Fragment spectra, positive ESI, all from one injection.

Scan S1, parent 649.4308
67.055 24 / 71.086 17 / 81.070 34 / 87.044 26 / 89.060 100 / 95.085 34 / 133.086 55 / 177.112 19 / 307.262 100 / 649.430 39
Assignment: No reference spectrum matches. Formula candidates: C37H61O9+ (score 0.74, explains 100%). The first would be C37H60O9 as [M+H]+. If C37H61O9+: fragment formulas: 307.262 C20H35O2+, 95.085 C7H11+, 87.044 C4H7O2+, 81.070 C6H9+, 71.086 C5H11+, 67.055 C5H7+. Retention time: 7.6 min.

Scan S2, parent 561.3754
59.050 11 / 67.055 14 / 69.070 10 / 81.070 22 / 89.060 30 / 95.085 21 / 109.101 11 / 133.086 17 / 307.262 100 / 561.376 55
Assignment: Best ion formula, uncertain: C28H58KO8+. This ion alone may not settle the call. Estimated probability 0.61. Retention time: 7.7 min.
Assigned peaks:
  59.050 C3H7O+
  67.055 C5H7+
  69.070 C5H9+
  81.070 C6H9+
  95.085 C7H11+
  109.101 C8H13+
  307.262 C20H35O2+
  561.376 C28H58KO8+ precursor

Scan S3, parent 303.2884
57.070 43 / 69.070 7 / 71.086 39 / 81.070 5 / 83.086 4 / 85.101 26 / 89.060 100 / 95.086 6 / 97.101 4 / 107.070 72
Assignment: [M+H]+ of C18H38O3; a weak lead is 2-(2-tetradecoxyethoxy)ethanol, CCCCCCCCCCCCCCOCCOCCO or something close to it. Class: Organooxygen compounds. Estimated probability 0.57. Retention time: 7.8 min.
Ranked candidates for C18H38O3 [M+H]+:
  2-(2-tetradecoxyethoxy)ethanol, CCCCCCCCCCCCCCOCCOCCO, p=0.57
  not listed, p=0.43
Assigned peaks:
  57.070 C4H9+
  69.070 C5H9+
  71.086 C5H11+
  81.070 C6H9+
  83.086 C6H11+
  85.101 C6H13+
  95.086 C7H11+
  97.101 C7H13+
  107.070 C4H11O3+

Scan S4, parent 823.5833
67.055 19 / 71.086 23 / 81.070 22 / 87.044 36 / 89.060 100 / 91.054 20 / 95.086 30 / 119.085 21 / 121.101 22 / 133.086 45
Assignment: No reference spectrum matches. Formula: undetermined. Low-mass fragments fit 121.101 C9H13+, 119.085 C9H11+, 95.086 C7H11+, 91.054 C7H7+, 89.060 C4H9O2+, 87.044 C4H7O2+, 81.070 C6H9+, 71.086 C5H11+, 67.055 C5H7+. Possible markers: 91.054 (benzyl or tropylium), 89.060 (polyethylene glycol unit). Retention time: 7.9 min.

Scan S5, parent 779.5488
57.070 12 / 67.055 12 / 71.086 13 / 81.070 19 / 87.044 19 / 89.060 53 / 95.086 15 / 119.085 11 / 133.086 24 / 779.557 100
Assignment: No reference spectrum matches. Formula: undetermined. Low-mass fragments fit 119.085 C9H11+, 95.086 C7H11+, 89.060 C4H9O2+, 87.044 C4H7O2+, 81.070 C6H9+, 71.086 C5H11+, 67.055 C5H7+, 57.070 C4H9+. Possible markers: 89.060 (polyethylene glycol unit). Retention time: 7.9 min.

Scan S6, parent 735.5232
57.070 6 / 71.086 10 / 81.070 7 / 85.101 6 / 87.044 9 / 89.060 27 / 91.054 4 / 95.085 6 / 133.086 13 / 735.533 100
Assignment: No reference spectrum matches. Formula candidates: C39H75O12+ (score 0.54, explains 100%). The first would be C39H74O12 as [M+H]+. If C39H75O12+: peaks explained: 95.085 C7H11+, 91.054 C7H7+, 89.060 C4H9O2+, 87.044 C4H7O2+, 85.101 C6H13+, 81.070 C6H9+, 71.086 C5H11+, 57.070 C4H9+. Retention time: 7.9 min.

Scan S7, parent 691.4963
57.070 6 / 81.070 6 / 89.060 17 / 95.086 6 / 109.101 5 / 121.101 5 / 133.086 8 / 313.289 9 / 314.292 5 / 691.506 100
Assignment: [M+Na]+ of C35H72O11; a weak lead is CCCCCCCCCCCCCCCOCCOCCOCCOCCOCCOCCOCCOCCOCCOCCO or something close to it. Class: Organooxygen compounds. This ion alone may not settle the call. Estimated probability 0.52. Retention time: 7.9 min.
Assigned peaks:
  57.070 C4H9+
  81.070 C6H9+
  89.060 C4H9O2+
  95.086 C7H11+
  109.101 C8H13+
  121.101 C9H13+
  313.289 C23H37+

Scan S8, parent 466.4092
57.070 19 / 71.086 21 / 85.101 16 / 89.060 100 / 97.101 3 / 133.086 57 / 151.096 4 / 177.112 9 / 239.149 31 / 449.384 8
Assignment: [M+NH4]+ of C25H52O6; a weak lead is CCCCCCCCCCCCCCCOCCOCCOCCOCCOCCO or something close to it. Class: Organooxygen compounds. Estimated probability 0.52. Retention time: 8.0 min.
Ranked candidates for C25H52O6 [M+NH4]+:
  CCCCCCCCCCCCCCCOCCOCCOCCOCCOCCO, p=0.52
  not listed, p=0.48
Assigned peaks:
  57.070 C4H9+
  71.086 C5H11+
  85.101 C6H13+
  151.096 C6H15O4+
  239.149 C10H23O6+
  449.384 C25H53O6+ (NH3 lost)

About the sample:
Organism or sample type: Homo sapiens
Acquired on: Q Exactive
Study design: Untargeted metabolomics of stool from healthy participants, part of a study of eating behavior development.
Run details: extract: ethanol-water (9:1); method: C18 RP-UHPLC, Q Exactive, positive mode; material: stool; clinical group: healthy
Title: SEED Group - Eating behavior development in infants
Tags: Metabolomics
